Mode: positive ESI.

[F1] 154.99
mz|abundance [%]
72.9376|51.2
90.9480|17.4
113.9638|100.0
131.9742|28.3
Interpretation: Likely inorganic or metal-containing ion. (p = 0.80). Retention 4.9 min.

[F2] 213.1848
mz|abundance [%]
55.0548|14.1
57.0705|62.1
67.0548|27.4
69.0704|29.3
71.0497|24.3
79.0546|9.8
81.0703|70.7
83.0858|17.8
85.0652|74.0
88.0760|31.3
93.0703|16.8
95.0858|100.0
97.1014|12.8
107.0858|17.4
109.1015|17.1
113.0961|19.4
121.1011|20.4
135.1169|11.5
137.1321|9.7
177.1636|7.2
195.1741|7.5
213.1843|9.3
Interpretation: Low-mass fragments fit 137.1321 C10H17+, 113.0961 C7H13O+, 109.1015 C8H13+, 97.1014 C7H13+, 95.0858 C7H11+, 85.0652 C5H9O+, 83.0858 C6H11+, 81.0703 C6H9+, 71.0497 C4H7O+, 69.0704 C5H9+, 67.0548 C5H7+, 57.0705 C4H9+, 55.0548 C4H7+. Retention 4.8 min.

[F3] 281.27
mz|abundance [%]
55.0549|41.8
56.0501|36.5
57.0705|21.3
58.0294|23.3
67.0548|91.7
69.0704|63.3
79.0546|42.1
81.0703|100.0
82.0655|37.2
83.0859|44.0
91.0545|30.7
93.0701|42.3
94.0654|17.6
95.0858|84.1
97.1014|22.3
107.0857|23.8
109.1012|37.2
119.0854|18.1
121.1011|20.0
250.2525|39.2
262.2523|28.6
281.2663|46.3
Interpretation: Low-mass fragments fit 94.0654 C6H8N+, 82.0655 C5H8N+, 81.0703 C6H9+, 79.0546 C6H7+, 69.0704 C5H9+, 67.0548 C5H7+, 58.0294 C2H4NO+, 57.0705 C4H9+, 56.0501 C3H6N+, 55.0549 C4H7+. Retention 4.9 min.

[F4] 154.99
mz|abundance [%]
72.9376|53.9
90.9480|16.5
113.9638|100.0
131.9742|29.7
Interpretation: Likely inorganic or metal-containing ion. (p = 0.80). Retention 4.9 min.

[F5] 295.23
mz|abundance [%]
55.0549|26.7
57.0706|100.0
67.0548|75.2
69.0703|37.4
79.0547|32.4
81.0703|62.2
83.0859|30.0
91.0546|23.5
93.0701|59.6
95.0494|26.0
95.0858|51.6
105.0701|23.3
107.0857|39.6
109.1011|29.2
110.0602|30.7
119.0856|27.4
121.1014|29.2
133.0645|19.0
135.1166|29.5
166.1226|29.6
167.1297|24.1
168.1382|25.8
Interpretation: Low-mass fragments fit 95.0858 C7H11+, 95.0494 C6H7O+, 93.0701 C7H9+, 91.0546 C7H7+, 83.0859 C6H11+, 81.0703 C6H9+, 79.0547 C6H7+, 69.0703 C5H9+, 67.0548 C5H7+, 57.0706 C4H9+. Often a marker: 91.0546 (benzyl or tropylium); isomers are possible. Retention 4.9 min.

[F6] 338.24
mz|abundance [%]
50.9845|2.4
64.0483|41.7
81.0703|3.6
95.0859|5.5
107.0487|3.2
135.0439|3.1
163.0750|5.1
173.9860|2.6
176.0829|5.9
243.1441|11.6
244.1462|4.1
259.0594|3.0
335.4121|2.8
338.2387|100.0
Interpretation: Low-mass fragments fit 95.0859 C7H11+, 81.0703 C6H9+. Retention 4.9 min.

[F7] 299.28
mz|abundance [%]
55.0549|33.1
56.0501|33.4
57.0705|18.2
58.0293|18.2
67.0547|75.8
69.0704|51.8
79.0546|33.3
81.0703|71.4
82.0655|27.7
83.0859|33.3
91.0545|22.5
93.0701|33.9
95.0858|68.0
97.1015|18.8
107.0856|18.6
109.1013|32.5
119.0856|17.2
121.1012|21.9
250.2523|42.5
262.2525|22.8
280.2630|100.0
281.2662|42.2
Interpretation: Low-mass fragments fit 97.1015 C7H13+, 95.0858 C7H11+, 93.0701 C7H9+, 91.0545 C7H7+, 83.0859 C6H11+, 82.0655 C5H8N+, 81.0703 C6H9+, 79.0546 C6H7+, 69.0704 C5H9+, 67.0547 C5H7+, 58.0293 C2H4NO+, 57.0705 C4H9+, 56.0501 C3H6N+, 55.0549 C4H7+. Often a marker: 91.0545 (benzyl or tropylium); isomers are possible. Retention 4.9 min.

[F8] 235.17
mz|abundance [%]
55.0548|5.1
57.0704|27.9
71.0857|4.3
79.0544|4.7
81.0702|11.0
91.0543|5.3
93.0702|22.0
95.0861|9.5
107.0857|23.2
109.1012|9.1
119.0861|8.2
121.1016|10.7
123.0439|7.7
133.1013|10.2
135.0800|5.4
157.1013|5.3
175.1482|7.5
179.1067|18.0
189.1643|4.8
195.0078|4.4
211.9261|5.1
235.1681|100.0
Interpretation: Low-mass fragments fit 133.1013 C10H13+, 123.0439 C7H7O2+, 119.0861 C9H11+, 109.1012 C8H13+, 107.0857 C8H11+, 95.0861 C7H11+, 93.0702 C7H9+, 91.0543 C7H7+, 81.0702 C6H9+, 79.0544 C6H7+, 71.0857 C5H11+, 57.0704 C4H9+, 55.0548 C4H7+. Often a marker: 91.0543 (benzyl or tropylium); isomers are possible. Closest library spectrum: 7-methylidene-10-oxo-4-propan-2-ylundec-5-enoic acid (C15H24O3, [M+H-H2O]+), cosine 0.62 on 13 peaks; too weak to name it. Retention 4.9 min.

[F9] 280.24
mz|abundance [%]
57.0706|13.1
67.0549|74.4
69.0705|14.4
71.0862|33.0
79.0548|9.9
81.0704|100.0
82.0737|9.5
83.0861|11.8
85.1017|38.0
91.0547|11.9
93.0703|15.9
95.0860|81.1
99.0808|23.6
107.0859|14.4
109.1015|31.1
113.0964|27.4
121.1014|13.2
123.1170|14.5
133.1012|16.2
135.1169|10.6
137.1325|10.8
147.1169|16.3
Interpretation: Low-mass fragments fit 147.1169 C11H15+, 137.1325 C10H17+, 135.1169 C10H15+, 133.1012 C10H13+, 123.1170 C9H15+, 113.0964 C7H13O+, 109.1015 C8H13+, 107.0859 C8H11+, 99.0808 C6H11O+, 95.0860 C7H11+, 93.0703 C7H9+, 91.0547 C7H7+, 85.1017 C6H13+, 83.0861 C6H11+, 81.0704 C6H9+, 79.0548 C6H7+, 71.0862 C5H11+, 69.0705 C5H9+, 67.0549 C5H7+. Retention 4.8 min.

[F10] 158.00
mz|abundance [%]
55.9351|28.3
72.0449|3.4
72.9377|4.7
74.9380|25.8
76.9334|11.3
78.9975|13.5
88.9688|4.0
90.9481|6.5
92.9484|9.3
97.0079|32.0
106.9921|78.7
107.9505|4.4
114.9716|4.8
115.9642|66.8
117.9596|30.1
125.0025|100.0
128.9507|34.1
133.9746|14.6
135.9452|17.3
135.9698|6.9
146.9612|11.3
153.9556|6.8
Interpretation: Likely inorganic or metal-containing ion. This scan alone may not settle the call. (p = 0.78). Retention 4.9 min.

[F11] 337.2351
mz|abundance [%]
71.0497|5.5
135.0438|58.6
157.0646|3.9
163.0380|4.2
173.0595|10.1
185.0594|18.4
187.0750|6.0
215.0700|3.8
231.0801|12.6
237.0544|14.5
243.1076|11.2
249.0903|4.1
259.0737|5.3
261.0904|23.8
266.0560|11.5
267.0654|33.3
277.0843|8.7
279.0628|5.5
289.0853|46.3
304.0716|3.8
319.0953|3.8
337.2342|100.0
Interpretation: Low-mass fragments fit 71.0497 C4H7O+. Retention 5.0 min.

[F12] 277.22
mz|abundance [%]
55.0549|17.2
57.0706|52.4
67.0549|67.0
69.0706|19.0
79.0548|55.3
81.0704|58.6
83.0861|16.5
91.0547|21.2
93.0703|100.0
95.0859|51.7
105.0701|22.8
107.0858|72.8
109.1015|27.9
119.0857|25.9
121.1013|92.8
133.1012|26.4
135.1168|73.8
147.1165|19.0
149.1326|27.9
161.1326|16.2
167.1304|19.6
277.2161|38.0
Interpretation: Low-mass fragments fit 69.0706 C5H9+, 67.0549 C5H7+, 57.0706 C4H9+. Retention 4.9 min.

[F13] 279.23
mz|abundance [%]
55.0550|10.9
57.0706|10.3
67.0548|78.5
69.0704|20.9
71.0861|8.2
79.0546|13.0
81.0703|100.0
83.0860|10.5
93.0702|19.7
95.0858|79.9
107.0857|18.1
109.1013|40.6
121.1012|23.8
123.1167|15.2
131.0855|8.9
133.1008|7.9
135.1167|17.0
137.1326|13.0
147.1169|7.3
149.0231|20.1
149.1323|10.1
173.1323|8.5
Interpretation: Low-mass fragments fit 149.1323 C11H17+, 147.1169 C11H15+, 137.1326 C10H17+, 135.1167 C10H15+, 133.1008 C10H13+, 123.1167 C9H15+, 109.1013 C8H13+, 83.0860 C6H11+, 79.0546 C6H7+, 71.0861 C5H11+, 69.0704 C5H9+, 67.0548 C5H7+. Retention 4.8 min.

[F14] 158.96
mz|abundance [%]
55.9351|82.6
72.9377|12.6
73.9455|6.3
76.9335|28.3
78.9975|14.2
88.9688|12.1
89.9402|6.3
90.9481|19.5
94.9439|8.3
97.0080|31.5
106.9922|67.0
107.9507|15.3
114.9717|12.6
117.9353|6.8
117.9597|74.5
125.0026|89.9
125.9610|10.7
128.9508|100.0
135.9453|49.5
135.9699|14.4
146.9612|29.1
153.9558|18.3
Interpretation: Probably not a sample metabolite as such: calcium adduct ion, CaC4H2NO2Na+. (p = 0.69). Retention 4.9 min.

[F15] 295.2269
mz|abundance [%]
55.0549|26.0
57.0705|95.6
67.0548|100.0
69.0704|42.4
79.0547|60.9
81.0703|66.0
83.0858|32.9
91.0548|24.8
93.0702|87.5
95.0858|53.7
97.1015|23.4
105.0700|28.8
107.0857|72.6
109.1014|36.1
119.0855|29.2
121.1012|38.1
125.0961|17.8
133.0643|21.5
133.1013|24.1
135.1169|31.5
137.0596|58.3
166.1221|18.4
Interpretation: Low-mass fragments fit 135.1169 C10H15+, 133.1013 C10H13+, 125.0961 C8H13O+, 119.0855 C9H11+, 109.1014 C8H13+, 107.0857 C8H11+, 105.0700 C8H9+, 97.1015 C7H13+, 95.0858 C7H11+, 93.0702 C7H9+, 91.0548 C7H7+, 83.0858 C6H11+, 81.0703 C6H9+, 79.0547 C6H7+, 69.0704 C5H9+, 67.0548 C5H7+, 57.0705 C4H9+, 55.0549 C4H7+. Often a marker: 91.0548 (benzyl or tropylium); isomers are possible. Retention 4.8 min.

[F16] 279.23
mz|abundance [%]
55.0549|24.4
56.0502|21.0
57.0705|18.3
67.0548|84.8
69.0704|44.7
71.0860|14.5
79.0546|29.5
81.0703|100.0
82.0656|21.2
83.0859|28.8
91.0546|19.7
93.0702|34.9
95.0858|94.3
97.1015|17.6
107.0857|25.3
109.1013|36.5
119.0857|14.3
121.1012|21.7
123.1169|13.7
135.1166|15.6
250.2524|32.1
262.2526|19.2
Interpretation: Low-mass fragments fit 135.1166 C10H15+, 123.1169 C9H15+, 119.0857 C9H11+, 109.1013 C8H13+, 107.0857 C8H11+, 97.1015 C7H13+, 83.0859 C6H11+, 79.0546 C6H7+, 71.0860 C5H11+, 69.0704 C5H9+, 67.0548 C5H7+, 57.0705 C4H9+, 56.0502 C3H6N+, 55.0549 C4H7+. Retention 4.9 min.

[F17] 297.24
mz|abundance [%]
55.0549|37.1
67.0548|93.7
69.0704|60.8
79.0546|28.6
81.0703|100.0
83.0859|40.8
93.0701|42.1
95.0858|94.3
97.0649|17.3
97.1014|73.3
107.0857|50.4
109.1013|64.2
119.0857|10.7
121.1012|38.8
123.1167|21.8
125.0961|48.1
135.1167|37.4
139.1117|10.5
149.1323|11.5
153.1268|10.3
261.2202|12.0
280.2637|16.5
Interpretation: Low-mass fragments fit 97.1014 C7H13+, 97.0649 C6H9O+, 95.0858 C7H11+, 93.0701 C7H9+, 83.0859 C6H11+, 81.0703 C6H9+, 79.0546 C6H7+, 69.0704 C5H9+, 67.0548 C5H7+, 55.0549 C4H7+. Retention 5.0 min.

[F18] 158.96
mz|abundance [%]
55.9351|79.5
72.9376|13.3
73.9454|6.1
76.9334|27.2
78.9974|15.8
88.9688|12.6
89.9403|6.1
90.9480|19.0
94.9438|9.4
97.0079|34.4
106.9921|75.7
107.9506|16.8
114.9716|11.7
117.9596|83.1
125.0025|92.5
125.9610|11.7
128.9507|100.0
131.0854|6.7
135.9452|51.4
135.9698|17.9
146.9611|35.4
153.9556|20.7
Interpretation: Probably not a sample metabolite as such: calcium adduct ion, CaC4H2NO2Na+. (p = 0.69). Retention 4.8 min.

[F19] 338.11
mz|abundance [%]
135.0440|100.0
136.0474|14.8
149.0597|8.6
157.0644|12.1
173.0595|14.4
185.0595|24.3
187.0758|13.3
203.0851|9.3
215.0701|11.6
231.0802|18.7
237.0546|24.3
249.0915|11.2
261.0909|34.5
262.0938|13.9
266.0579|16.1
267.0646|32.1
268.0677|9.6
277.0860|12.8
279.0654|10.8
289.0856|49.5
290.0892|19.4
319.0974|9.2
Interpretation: Likely Sesamin, c1cc2c(cc1C1OCC3C(c4ccc5c(c4)OCO5)OCC13)OCO2 (C20H18O6, [M+H-H2O]+). The selected precursor is its M+1 isotope peak. (p = 0.76). Retention 4.8 min.

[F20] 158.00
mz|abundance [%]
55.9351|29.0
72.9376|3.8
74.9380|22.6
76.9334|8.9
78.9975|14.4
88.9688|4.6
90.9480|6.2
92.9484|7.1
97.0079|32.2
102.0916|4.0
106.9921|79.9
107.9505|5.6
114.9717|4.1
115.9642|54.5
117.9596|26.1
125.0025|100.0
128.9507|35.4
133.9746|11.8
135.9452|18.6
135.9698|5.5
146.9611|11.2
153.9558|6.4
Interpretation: Likely inorganic or metal-containing ion. (p = 0.80). Retention 4.8 min.

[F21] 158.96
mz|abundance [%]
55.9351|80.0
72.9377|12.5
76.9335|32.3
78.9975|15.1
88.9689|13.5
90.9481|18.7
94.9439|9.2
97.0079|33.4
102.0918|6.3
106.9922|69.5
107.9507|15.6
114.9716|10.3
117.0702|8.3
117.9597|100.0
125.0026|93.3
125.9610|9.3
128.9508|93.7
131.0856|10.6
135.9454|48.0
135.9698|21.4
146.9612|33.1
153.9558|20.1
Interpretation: Probably not a sample metabolite as such: calcium adduct ion, CaC4H2NO2Na+. (p = 0.69). Retention 4.9 min.

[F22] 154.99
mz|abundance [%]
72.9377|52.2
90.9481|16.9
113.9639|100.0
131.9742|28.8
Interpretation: Likely inorganic or metal-containing ion. (p = 0.80). Retention 4.8 min.

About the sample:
Organism or sample type: Euphorbiaceae
MS platform: Q-Exactive Plus
Preparation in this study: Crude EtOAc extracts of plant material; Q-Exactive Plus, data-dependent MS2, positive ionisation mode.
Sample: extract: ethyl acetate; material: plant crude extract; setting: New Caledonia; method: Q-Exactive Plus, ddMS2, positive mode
Dataset: New Caledonian Euphorbiaceae part1
